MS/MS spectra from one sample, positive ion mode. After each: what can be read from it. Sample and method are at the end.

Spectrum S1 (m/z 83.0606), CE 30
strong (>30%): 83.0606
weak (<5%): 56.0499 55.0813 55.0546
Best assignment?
Ion C4H7N2+, likely [M+H]+ of C4H6N2; structure open. RT = 14.1 min

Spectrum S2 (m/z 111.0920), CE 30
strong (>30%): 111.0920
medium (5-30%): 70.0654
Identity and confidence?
The ion is C6H11N2+. This scan alone may not settle the call. (p = 0.96). RT = 14.0 min.
Peak assignments: 70.0654 C4H8N+ (loss of C2H3N); 111.0920 C6H11N2+ precursor

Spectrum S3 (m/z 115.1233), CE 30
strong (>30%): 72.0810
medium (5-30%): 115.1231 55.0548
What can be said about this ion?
Ion C6H15N2+, likely [M+H]+ of C6H14N2; structure open. (p = 0.73). RT = 14.1 min.
Peak assignments: 55.0548 C4H7+ (loss of C2H8N2); 72.0810 C4H10N+ (loss of C2H5N); 115.1231 C6H15N2+ precursor

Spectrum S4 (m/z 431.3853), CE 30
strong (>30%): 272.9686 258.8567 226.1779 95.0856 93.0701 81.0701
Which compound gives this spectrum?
Tentative composition C24H51N2O4+. This scan alone may not settle the call. (p = 0.69). RT = 14.0 min.
Peak assignments: 81.0701 C6H9+; 93.0701 C7H9+; 95.0856 C7H11+

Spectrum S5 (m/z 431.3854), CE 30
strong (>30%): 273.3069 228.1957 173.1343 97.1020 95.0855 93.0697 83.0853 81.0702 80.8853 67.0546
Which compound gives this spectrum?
Tentative composition C24H51N2O4+. This scan alone may not settle the call. (p = 0.69). RT = 14.2 min.
Peak assignments: 67.0546 C5H7+; 81.0702 C6H9+; 83.0853 C6H11+; 93.0697 C7H9+; 95.0855 C7H11+; 97.1020 C7H13+; 228.1957 C13H26NO2+

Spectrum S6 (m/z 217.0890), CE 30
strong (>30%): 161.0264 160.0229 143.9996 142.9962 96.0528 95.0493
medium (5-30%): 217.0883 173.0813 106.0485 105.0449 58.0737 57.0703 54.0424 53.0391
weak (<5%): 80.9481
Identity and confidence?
Likely magnesium adduct ion: MgC4H16N3O4Na+. (p = 0.55). RT = 14.2 min

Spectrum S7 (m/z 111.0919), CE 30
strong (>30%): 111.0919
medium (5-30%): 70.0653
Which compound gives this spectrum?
The ion is C6H11N2+. This scan alone may not settle the call. (p = 0.98). RT = 14.2 min.
Peak assignments: 70.0653 C4H8N+ (loss of C2H3N); 111.0919 C6H11N2+ precursor

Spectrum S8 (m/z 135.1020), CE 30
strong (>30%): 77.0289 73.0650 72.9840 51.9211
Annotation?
Ion C6H15O3+, likely [M+H]+ of C6H14O3; structure open. Much of the strong signal is not assigned to this ion. RT = 14.0 min

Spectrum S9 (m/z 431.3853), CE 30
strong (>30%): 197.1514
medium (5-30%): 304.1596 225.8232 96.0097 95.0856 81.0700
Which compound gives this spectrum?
Tentative composition C24H51N2O4+. This scan alone may not settle the call. Much of the strong signal is not assigned to this ion. RT = 14.1 min

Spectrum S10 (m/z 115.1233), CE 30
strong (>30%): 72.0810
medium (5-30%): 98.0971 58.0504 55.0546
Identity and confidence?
Ion C6H15N2+, likely [M+H]+ of C6H14N2; structure open. (p = 0.73). RT = 14.1 min.
Peak assignments: 55.0546 C4H7+ (loss of C2H8N2); 72.0810 C4H10N+ (loss of C2H5N); 98.0971 C6H12N+ (loss of NH3)

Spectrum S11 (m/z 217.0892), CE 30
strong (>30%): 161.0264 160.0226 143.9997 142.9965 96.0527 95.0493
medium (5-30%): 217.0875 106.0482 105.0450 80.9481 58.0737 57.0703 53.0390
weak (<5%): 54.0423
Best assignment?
Likely magnesium adduct ion: MgC4H16N3O4Na+. (p = 0.55). RT = 14.1 min

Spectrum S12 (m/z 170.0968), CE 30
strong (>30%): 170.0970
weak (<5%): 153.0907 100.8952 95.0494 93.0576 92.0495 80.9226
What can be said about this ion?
The ion is C12H12N+. RT = 14.2 min

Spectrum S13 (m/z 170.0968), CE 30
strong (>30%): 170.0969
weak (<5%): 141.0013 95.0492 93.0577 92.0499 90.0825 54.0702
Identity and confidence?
The ion is C12H12N+. RT = 14.1 min

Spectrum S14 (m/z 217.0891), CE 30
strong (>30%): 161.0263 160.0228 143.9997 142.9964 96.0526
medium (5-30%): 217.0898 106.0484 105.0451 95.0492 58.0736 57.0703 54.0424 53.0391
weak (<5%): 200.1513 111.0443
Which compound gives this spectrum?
Likely magnesium adduct ion: MgC4H16N3O4Na+. (p = 0.55). RT = 14.1 min

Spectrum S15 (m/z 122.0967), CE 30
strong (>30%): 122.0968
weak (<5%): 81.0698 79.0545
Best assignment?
The ion is C8H12N+. This scan alone may not settle the call. (p = 0.98). RT = 14.1 min.
Peak assignments: 79.0545 C6H7+ (loss of C2H5N); 81.0698 C6H9+ (loss of C2H3N); 122.0968 C8H12N+ precursor

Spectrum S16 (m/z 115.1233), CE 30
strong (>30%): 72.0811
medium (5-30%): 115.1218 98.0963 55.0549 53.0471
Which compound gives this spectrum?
Ion C6H15N2+, likely [M+H]+ of C6H14N2; structure open. (p = 0.73). RT = 14.2 min.
Peak assignments: 55.0549 C4H7+ (loss of C2H8N2); 72.0811 C4H10N+ (loss of C2H5N); 98.0963 C6H12N+ (loss of NH3)

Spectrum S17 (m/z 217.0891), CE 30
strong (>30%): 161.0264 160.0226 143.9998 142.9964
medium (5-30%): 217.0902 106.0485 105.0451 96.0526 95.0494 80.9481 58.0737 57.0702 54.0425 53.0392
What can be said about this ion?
Likely magnesium adduct ion: MgC4H16N3O4Na+. (p = 0.55). RT = 14.0 min

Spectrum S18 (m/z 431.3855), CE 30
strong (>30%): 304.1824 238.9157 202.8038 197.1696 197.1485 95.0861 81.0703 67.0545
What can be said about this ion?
Tentative composition C24H51N2O4+. This scan alone may not settle the call. Much of the strong signal is not assigned to this ion. RT = 14.1 min

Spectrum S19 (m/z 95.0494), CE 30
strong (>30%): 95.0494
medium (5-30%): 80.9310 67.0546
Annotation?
Tentatively Phenol, Oc1ccccc1 (C6H6O, [M+H]+). This scan alone may not settle the call. (p = 0.64). RT = 14.3 min.
Candidates for C6H6O [M+H]+, with the chance of each: Phenol, Oc1ccccc1, p=64%; bicyclo[2.2.0]hex-5-en-2-one, O=C1CC2C=CC12, p=3%; other, p=33%
Peak assignments: 67.0546 C5H7+ (loss of CO); 95.0494 C6H7O+ precursor

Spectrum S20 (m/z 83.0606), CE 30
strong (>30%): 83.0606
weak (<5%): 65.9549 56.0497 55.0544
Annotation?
Ion C4H7N2+, likely [M+H]+ of C4H6N2; structure open. (p = 0.81). RT = 14.2 min.
Candidates for C4H6N2 [M+H]+, with the chance of each: Fomepizole, Cc1cn[nH]c1, p=33%; 1-Methylimidazole, Cn1ccnc1, p=4%; 2-Methylimidazole, Cc1ncc[nH]1, p=4%; other, p=59%
Peak assignments: 56.0497 C3H6N+ (loss of HCN); 83.0606 C4H7N2+ precursor

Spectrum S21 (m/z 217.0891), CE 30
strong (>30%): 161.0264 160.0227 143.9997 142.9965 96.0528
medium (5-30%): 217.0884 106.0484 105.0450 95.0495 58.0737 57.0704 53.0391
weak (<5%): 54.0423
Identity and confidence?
Likely magnesium adduct ion: MgC4H16N3O4Na+. (p = 0.55). RT = 14.3 min

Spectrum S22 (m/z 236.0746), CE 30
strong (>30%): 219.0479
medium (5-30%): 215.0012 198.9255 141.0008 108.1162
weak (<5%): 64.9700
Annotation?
Tentative composition C12H14NO2S+. (p = 0.71). RT = 14.1 min.
Peak assignments: 64.9700 HO2S+ (loss of C12H13N); 141.0008 C6H5O2S+ (loss of C6H9N); 219.0479 C12H11O2S+ (loss of NH3)

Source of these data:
Organism or sample type: Homo sapiens
Instrument: Thermo Q Exactive Plus Orbitrap
Time: time point 13
Material: jejunum lumen supernatant
Method: HILIC, positive mode
Run details: factor: Time point 13
Dataset: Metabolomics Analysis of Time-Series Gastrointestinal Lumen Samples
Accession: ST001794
